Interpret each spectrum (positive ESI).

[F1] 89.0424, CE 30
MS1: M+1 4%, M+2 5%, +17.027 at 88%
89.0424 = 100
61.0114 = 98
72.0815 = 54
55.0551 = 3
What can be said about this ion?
Mass differences fit C2H4 to 61.0114. No confident formula. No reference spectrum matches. Retention time: 660 s.

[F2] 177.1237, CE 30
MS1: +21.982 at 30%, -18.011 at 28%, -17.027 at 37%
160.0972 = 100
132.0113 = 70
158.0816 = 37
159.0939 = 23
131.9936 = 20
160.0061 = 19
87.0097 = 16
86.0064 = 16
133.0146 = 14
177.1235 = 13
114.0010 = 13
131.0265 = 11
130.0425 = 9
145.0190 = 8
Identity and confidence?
Mass differences fit NH3 to 160.0972. Fragments with one fitting formula: 160.0972 C7H14NO3+. No confident formula. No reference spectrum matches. Retention time: 662 s.

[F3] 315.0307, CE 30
195.0424 = 100
129.1022 = 74 "C6H13N2O+"
120.0115 = 41 "C3H6NO2S+"
176.0010 = 39 "C5H6NO4S+"
148.0336 = 36
151.9833 = 32
84.0813 = 28 "C5H10N+"
74.0065 = 27 "C2H4NS+"
223.1074 = 27
150.0548 = 25 "C8H8NO2+"
240.1335 = 21
194.0390 = 18
192.0322 = 17 "C6H10NO4S+"
149.0370 = 15
Best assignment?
Best ion formula, uncertain: C8H15N2O7S2+. This ion alone may not settle the call. The spectrum may be mixed. Retention time: 663 s.

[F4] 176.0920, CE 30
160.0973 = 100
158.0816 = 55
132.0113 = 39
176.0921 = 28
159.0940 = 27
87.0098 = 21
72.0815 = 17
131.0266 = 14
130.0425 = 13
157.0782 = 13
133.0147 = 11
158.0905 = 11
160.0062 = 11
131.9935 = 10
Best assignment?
Likely formula C7H13NO4 ([M+H]+, ion C7H14NO4+). The spectrum may be mixed. Retention time: 663 s.

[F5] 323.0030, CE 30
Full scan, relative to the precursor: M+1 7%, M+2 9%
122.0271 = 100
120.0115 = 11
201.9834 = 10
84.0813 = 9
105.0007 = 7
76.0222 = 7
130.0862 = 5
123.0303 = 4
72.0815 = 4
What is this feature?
Fragments with one fitting formula: 84.0813 C5H10N+. Candidate ion formulas, none certain: C8H12N4O4PS2+ (88% of fragment height). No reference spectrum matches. Retention time: 665 s.

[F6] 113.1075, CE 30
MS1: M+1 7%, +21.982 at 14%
113.1075 = 100 "C6H13N2+ precursor"
70.0658 = 74 "C4H8N+"
96.0812 = 49 "C6H10N+"
111.0919 = 41
72.0815 = 21 "C4H10N+"
68.0502 = 18 "C4H6N+"
58.0660 = 11 "C3H8N+"
111.0807 = 9
86.0606 = 8
97.0651 = 7
69.0706 = 6 "C5H9+"
111.0555 = 5
79.0548 = 5
95.0607 = 5
Best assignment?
Likely formula C6H12N2 ([M+H]+, ion C6H13N2+). Retention time: 666 s.

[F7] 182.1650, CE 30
139.1228 = 100 "C8H15N2+"
136.0755 = 41
70.0658 = 35 "C4H8N+"
123.0805 = 30
165.0544 = 24
85.0402 = 16
72.0814 = 13 "C4H10N+"
111.0919 = 13 "C6H11N2+"
123.0442 = 11
165.1019 = 11
140.1261 = 8
74.0971 = 7 "C4H12N+"
84.0448 = 7
165.0909 = 7
What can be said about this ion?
Likely formula C10H19N3 ([M+H]+, ion C10H20N3+). Retention time: 667 s.

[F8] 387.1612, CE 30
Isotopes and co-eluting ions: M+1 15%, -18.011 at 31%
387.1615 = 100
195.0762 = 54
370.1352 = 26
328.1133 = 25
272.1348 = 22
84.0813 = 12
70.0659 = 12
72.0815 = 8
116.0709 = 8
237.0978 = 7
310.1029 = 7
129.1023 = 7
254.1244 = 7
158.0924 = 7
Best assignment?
Mass differences fit NH3 to 370.1352. Fragments with one fitting formula: 158.0924 C6H12N3O2+, 129.1023 C6H13N2O+, 116.0709 C5H10NO2+, 84.0813 C5H10N+, 72.0815 C4H10N+, 70.0659 C4H8N+. Candidate ion formulas, none certain: C14H23N6O7+ (90% of fragment height). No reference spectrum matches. Retention time: 668 s.

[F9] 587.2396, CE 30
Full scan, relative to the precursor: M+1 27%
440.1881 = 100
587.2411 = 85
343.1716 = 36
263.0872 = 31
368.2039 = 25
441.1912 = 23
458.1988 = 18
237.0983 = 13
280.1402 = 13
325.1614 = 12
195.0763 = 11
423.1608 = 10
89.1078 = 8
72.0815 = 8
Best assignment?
Mass differences fit C5H7NO3 to 458.1988. Fragments with one fitting formula: 89.1078 C4H13N2+, 72.0815 C4H10N+. Candidate ion formulas, none certain: C26H35N8O6S+ (93% of fragment height). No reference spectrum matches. Retention time: 669 s.

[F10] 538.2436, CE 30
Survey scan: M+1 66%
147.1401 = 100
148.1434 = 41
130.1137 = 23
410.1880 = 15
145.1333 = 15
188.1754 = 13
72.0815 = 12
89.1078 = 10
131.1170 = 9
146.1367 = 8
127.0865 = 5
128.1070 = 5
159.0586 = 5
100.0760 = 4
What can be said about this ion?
Fragments with one fitting formula: 89.1078 C4H13N2+, 72.0815 C4H10N+. No confident formula. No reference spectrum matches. Retention time: 669 s.

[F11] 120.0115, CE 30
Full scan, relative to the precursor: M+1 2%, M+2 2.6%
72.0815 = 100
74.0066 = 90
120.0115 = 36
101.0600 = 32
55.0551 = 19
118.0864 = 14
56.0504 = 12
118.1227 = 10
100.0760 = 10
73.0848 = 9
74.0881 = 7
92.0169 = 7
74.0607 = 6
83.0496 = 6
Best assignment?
Best ion formula, uncertain: C3H6NO2S+. May be an in-source fragment. Much of the strong signal is not assigned to this ion. Retention time: 669 s.

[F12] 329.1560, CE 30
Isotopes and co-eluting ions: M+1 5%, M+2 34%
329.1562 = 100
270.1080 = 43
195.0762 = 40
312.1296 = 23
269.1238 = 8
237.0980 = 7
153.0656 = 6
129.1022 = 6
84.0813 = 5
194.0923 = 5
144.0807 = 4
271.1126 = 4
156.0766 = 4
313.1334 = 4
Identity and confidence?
Mass differences fit NH3 to 312.1296. Fragments with one fitting formula: 156.0766 C6H10N3O2+, 129.1022 C6H13N2O+, 84.0813 C5H10N+. No confident formula. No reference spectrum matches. Retention time: 670 s.

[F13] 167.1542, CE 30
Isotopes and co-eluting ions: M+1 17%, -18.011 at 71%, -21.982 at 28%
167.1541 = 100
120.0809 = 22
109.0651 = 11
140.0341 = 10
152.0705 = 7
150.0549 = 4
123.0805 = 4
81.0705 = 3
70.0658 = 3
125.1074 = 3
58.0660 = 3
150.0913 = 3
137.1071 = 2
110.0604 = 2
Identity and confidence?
Best ion formula, uncertain: C10H19N2+. This spectrum alone may not be enough to confirm it. Retention time: 671 s.

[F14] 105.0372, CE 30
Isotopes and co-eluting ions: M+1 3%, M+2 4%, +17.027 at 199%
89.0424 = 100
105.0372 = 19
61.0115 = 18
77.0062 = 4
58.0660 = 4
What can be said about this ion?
Best ion formula, uncertain: C4H9OS+. Retention time: 672 s.

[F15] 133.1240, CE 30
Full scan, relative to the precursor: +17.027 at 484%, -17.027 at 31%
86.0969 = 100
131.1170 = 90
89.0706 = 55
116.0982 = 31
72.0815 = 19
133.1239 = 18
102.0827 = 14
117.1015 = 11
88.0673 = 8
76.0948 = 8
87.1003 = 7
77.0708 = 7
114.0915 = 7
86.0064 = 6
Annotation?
Best ion formula, uncertain: C6H15N2O+. What was isolated is the M+2 isotope of that ion. Retention time: 672 s.

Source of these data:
Species: Mus musculus gut microbiota
Instrument: Thermo Q Exactive Orbitrap
Sample: method: HILIC positive mode; treatment: 13C-inulin; material: culture medium of fecal microbiota; time: 24 h; dose: 4 g/L; chromatography: HILIC; SeQuant ZIC-HILIC (150 x 2.1mm, 5um)
Project: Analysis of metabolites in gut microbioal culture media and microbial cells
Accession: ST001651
